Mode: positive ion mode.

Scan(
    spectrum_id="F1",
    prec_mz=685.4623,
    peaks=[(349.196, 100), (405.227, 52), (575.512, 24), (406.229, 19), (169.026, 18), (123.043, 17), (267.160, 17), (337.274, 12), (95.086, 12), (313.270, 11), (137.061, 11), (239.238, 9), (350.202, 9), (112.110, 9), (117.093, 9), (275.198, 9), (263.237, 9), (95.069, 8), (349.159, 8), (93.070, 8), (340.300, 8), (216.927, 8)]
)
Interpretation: Low-mass fragments fit 95.086 C7H11+, 93.070 C7H9+. It comes off at 14.5 min.

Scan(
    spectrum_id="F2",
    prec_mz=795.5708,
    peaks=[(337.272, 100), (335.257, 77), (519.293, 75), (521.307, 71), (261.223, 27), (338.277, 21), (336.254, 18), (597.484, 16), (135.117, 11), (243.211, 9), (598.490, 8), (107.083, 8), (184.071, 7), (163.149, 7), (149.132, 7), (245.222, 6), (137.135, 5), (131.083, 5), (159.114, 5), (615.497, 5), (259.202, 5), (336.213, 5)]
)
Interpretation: Low-mass fragments fit 163.149 C12H19+, 149.132 C11H17+, 135.117 C10H15+. It comes off at 14.9 min.

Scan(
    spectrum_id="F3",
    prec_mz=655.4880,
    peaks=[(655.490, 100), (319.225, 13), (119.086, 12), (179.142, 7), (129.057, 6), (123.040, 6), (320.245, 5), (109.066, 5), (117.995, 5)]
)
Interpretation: Best ion formula, uncertain: C39H68NaO6+. It comes off at 15.1 min.
Assigned peaks: 119.086 C9H11+; 123.040 C5H8NaO2+; 179.142 C12H19O+; 655.490 precursor

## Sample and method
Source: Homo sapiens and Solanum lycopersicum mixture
MS platform: maXis
Extract: 70/30 methanol/water, SPE Oasis HLB
Material: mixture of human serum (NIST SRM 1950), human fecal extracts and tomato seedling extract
Serum percent: 0
Data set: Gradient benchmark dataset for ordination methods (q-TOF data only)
Keywords: Non targeted LC-MS/MS, metabolomics, Benchmarking dataset, Gradient benchmarking dataset, Pyramid benchmarking dataset
